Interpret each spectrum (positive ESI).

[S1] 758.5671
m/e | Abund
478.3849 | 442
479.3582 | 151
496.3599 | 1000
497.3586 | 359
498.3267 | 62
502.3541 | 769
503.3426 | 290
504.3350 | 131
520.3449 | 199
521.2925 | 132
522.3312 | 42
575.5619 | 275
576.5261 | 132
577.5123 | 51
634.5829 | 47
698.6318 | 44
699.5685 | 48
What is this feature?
Tentative composition C42H81NO8P+. Retention time: 795 s.

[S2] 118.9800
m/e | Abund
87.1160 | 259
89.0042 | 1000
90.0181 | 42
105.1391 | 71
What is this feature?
Reads as inorganic or metal-containing ion. This scan alone may not settle the call. Estimated probability 0.78. Retention time: 795 s.

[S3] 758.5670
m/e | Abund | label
478.4041 | 433 | C26H57NO4P+
479.3925 | 147 | 
496.3964 | 1000 | 
497.3811 | 316 | 
498.3772 | 57 | 
502.3683 | 730 | C27H53NO5P+
503.3589 | 307 | 
504.3547 | 133 | 
519.3428 | 44 | C27H52O7P+
520.3658 | 155 | 
521.3474 | 101 | 
522.3590 | 49 | C26H53NO7P+
575.5438 | 260 | C38H71O3+
576.5455 | 106 | 
577.5409 | 57 | 
634.5583 | 59 | 
Identity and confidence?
Tentative composition C42H81NO8P+. This scan alone may not settle the call. Estimated probability 0.75. Retention time: 796 s.

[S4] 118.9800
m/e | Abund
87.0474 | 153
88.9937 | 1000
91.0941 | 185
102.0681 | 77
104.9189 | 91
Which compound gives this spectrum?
Reads as inorganic or metal-containing ion. This scan alone may not settle the call. Estimated probability 0.78. Retention time: 796 s.

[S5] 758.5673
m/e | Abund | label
478.3760 | 431 | 
479.3897 | 140 | 
496.3719 | 1000 | C25H55NO6P+
497.3594 | 332 | C25H54O7P+
498.3539 | 58 | C24H53NO7P+
502.3649 | 711 | C27H53NO5P+
503.3532 | 240 | 
504.3733 | 146 | 
519.3058 | 47 | C26H48O8P+
520.3447 | 164 | C26H51NO7P+
521.3541 | 77 | 
522.3680 | 59 | 
575.5353 | 245 | 
576.5184 | 130 | 
577.5356 | 59 | 
Annotation?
Tentatively the lipid PC 34:2 (C42H80NO8P, [M+H]+). This scan alone may not settle the call. Estimated probability 0.57. Retention time: 797 s.

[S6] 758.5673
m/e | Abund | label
478.3813 | 445 | 
479.3987 | 144 | 
496.3984 | 1000 | C29H54NO5+
497.3881 | 340 | 
498.4385 | 58 | 
502.3744 | 729 | 
503.3853 | 280 | C28H56O5P+
504.3874 | 186 | 
519.3447 | 45 | C27H52O7P+
520.3672 | 185 | 
521.4016 | 105 | 
522.3620 | 71 | 
575.5604 | 229 | 
576.5403 | 131 | 
577.6240 | 54 | C40H81O+
634.5917 | 50 | 
Annotation?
Tentative composition C42H81NO8P+. Estimated probability 0.51. Retention time: 798 s.

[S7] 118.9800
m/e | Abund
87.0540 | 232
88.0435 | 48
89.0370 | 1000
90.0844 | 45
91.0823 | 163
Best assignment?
Reads as inorganic or metal-containing ion. This scan alone may not settle the call. Estimated probability 0.78. Retention time: 798 s.

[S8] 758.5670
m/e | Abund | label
478.3909 | 439 | C29H52NO4+
479.3797 | 137 | 
496.3867 | 1000 | 
497.3791 | 359 | 
498.3658 | 73 | 
502.3624 | 650 | C27H53NO5P+
503.3883 | 287 | C28H56O5P+
504.3891 | 153 | 
520.3561 | 165 | 
521.3786 | 84 | 
522.3759 | 57 | 
575.5588 | 232 | 
576.5357 | 132 | C37H70NO3+
577.5375 | 59 | 
634.6063 | 45 | 
Which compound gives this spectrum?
Tentative composition C42H81NO8P+. Estimated probability 0.51. Retention time: 799 s.

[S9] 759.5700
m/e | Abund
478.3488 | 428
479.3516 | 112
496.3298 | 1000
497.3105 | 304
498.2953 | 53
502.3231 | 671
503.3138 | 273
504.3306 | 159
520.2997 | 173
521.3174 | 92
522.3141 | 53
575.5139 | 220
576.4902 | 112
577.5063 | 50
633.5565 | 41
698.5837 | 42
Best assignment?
Tentative composition C42H81NO8P+. The selected precursor is its M+1 isotope peak. Retention time: 799 s.

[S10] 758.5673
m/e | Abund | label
478.3839 | 468 | 
479.3954 | 150 | 
496.3480 | 1000 | 
497.3444 | 383 | 
498.3533 | 74 | 
502.3412 | 658 | 
503.3514 | 249 | C27H52O6P+
504.3447 | 158 | 
520.3107 | 170 | 
521.3673 | 86 | 
522.2957 | 61 | 
575.5439 | 215 | C38H71O3+
576.5023 | 117 | 
577.5179 | 72 | C37H69O4+
634.5604 | 44 | 
Identity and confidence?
Tentative composition C42H81NO8P+. This scan alone may not settle the call. Estimated probability 0.63. Retention time: 800 s.

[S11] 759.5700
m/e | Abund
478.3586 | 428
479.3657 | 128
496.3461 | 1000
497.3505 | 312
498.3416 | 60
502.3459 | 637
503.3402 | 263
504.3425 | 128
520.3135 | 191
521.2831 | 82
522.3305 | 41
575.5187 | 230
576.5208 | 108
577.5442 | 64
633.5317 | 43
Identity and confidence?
Tentative composition C42H81NO8P+. The selected precursor is its M+1 isotope peak. Estimated probability 0.72. Retention time: 800 s.

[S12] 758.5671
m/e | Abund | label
478.3596 | 444 | 
479.3505 | 144 | C25H52O6P+
496.3115 | 1000 | 
497.3260 | 324 | C24H50O8P+
498.3386 | 67 | 
502.3082 | 596 | 
503.3158 | 246 | C26H48O7P+
504.3220 | 157 | 
520.3033 | 163 | C25H47NO8P+
521.2844 | 82 | 
522.3331 | 53 | 
575.5054 | 224 | C37H67O4+
576.5530 | 126 | 
577.5542 | 70 | C38H73O3+
633.5673 | 46 | 
634.5424 | 47 | C39H72NO5+
Annotation?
Ion formula C42H81NO8P+; adduct and structure open. This scan alone may not settle the call. Estimated probability 0.91. Retention time: 801 s.

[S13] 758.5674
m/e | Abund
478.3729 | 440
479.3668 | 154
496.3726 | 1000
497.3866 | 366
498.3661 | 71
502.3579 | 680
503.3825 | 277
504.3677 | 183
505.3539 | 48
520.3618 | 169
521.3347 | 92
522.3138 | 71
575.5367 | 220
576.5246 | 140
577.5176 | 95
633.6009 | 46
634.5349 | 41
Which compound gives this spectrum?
Tentative composition C42H81NO8P+. This scan alone may not settle the call. Retention time: 802 s.

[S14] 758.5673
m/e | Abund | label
478.3647 | 456 | C25H53NO5P+
479.3433 | 143 | 
496.3620 | 1000 | 
497.3359 | 367 | C28H50O5P+
498.4180 | 56 | C29H56NO5+
502.2954 | 619 | C25H45NO7P+
503.3295 | 283 | 
504.2963 | 184 | 
520.3085 | 159 | C25H47NO8P+
521.2913 | 93 | 
522.3234 | 76 | C25H49NO8P+
575.5059 | 238 | C37H67O4+
576.4941 | 139 | 
577.5505 | 67 | 
634.5927 | 47 | 
699.5872 | 40 | 
What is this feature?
Ion formula C42H81NO8P+; adduct and structure open. This scan alone may not settle the call. Estimated probability 0.96. Retention time: 803 s.

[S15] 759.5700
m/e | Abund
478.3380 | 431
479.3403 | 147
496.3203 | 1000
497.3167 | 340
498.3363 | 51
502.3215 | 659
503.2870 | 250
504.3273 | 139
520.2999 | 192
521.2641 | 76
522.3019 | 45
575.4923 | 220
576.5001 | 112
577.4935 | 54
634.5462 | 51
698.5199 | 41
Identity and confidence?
Tentative composition C42H81NO8P+. The selected precursor is its M+1 isotope peak. Retention time: 803 s.

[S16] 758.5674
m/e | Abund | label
478.3400 | 432 | 
479.3589 | 140 | 
496.3159 | 1000 | 
497.3420 | 343 | C28H50O5P+
498.3260 | 83 | 
502.3234 | 591 | 
503.3148 | 290 | C26H48O7P+
504.3038 | 187 | C25H47NO7P+
505.2957 | 43 | C25H46O8P+
520.3005 | 168 | C25H47NO8P+
521.2625 | 99 | 
522.3413 | 88 | 
575.5103 | 226 | 
576.4893 | 117 | 
577.5166 | 70 | 
634.6236 | 48 | 
699.4811 | 43 | 
Identity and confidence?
Tentative composition C42H81NO8P+. This scan alone may not settle the call. Estimated probability 0.65. Retention time: 804 s.

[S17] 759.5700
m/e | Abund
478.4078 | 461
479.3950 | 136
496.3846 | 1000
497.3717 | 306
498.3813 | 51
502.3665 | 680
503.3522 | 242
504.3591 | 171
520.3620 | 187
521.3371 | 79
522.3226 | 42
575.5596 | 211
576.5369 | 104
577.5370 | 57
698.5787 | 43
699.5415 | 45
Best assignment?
Tentative composition C42H81NO8P+. The selected precursor is its M+1 isotope peak. Retention time: 805 s.

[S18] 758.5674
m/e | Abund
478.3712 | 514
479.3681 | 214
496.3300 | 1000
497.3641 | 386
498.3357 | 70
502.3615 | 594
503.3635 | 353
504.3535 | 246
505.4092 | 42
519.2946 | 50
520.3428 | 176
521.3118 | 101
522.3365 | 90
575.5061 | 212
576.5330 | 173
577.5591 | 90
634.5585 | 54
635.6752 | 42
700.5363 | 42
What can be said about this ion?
Tentative composition C42H81NO8P+. This scan alone may not settle the call. Retention time: 806 s.

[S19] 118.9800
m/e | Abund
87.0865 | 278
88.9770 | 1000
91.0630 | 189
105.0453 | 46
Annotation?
Reads as inorganic or metal-containing ion. This scan alone may not settle the call. Estimated probability 0.78. Retention time: 806 s.

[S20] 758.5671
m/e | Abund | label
478.3859 | 411 | 
479.3549 | 162 | 
496.3698 | 1000 | 
497.3321 | 380 | 
498.3274 | 78 | 
502.3462 | 658 | C23H53NO8P+
503.3481 | 260 | 
504.3619 | 229 | 
520.3271 | 173 | 
521.3351 | 117 | 
522.3271 | 64 | 
575.5211 | 207 | 
576.5333 | 130 | C37H70NO3+
577.5244 | 97 | C37H69O4+
634.5664 | 54 | 
635.5499 | 43 | 
699.5809 | 48 | 
What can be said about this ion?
Tentative composition C42H81NO8P+. This scan alone may not settle the call. Estimated probability 0.76. Retention time: 807 s.

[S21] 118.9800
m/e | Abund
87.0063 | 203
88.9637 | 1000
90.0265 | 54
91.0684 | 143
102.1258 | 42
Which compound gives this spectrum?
Reads as inorganic or metal-containing ion. This scan alone may not settle the call. Estimated probability 0.78. Retention time: 807 s.

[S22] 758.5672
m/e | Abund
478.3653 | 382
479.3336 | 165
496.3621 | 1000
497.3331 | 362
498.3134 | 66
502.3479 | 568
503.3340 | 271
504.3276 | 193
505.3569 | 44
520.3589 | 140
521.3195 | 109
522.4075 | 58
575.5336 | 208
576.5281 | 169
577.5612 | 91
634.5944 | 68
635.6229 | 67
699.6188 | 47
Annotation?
Tentative composition C42H81NO8P+. This scan alone may not settle the call. Retention time: 808 s.

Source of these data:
Organism or sample type: Homo sapiens
MS platform: LTQ Orbitrap Velos (Thermo Scientific)
Material: maternal plasma
Title: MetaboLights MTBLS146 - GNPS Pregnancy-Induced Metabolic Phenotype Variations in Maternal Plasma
